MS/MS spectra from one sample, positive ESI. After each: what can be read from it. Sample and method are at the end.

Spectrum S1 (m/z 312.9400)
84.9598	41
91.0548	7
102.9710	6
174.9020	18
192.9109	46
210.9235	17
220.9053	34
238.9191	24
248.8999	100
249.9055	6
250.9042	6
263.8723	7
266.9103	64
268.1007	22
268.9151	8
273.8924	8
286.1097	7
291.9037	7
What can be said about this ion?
Reads as inorganic or metal-containing ion. Confidence 0.80. RT 479 s.

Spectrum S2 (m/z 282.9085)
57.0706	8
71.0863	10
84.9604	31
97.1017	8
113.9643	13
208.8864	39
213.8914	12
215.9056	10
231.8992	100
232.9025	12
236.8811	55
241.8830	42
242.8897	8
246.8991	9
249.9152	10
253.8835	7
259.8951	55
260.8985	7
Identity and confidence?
Reads as inorganic or metal-containing ion. Confidence 0.80. RT 477 s.

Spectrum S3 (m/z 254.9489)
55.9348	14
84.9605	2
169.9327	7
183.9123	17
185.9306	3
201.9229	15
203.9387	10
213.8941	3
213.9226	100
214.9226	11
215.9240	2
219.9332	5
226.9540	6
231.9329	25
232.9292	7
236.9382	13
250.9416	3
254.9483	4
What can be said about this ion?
Reads as inorganic or metal-containing ion. Confidence 0.80. RT 480 s.

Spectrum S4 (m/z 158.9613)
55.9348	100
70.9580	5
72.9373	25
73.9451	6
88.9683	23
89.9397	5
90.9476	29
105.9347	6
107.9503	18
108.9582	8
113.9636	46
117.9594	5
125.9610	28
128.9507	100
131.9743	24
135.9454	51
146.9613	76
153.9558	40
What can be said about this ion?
Reads as inorganic or metal-containing ion. Confidence 0.80. RT 476 s.

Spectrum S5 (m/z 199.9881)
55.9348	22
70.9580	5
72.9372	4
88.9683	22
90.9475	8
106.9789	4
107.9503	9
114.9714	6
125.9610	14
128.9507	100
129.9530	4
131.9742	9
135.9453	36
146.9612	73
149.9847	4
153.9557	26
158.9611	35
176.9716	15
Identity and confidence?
Reads as inorganic or metal-containing ion. Confidence 0.80. RT 476 s.

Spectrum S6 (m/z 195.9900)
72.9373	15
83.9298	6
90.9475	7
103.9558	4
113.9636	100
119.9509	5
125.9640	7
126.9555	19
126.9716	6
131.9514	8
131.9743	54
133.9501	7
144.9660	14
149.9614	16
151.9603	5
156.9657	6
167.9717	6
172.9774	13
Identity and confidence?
Reads as inorganic or metal-containing ion. Confidence 0.80. RT 477 s.

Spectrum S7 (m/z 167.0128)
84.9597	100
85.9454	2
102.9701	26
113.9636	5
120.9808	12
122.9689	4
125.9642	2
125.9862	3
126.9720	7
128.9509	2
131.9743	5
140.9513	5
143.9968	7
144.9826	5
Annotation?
Reads as inorganic or metal-containing ion. Confidence 0.80. RT 476 s.

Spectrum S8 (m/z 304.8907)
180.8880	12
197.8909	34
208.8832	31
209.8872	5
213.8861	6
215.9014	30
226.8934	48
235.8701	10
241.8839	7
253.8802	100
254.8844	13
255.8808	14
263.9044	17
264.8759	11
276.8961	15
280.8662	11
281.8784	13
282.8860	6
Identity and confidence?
Reads as inorganic or metal-containing ion. Confidence 0.80. RT 479 s.

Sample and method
Sample origin: Homo sapiens
Mass spectrometer: Q Exactive
Preparation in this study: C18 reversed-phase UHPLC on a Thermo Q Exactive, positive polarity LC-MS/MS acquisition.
Method: C18 RP-UHPLC, positive mode, Q Exactive
Material: blood plasma
Project: ONR HumanStudy
Tags: Sleep
Accession: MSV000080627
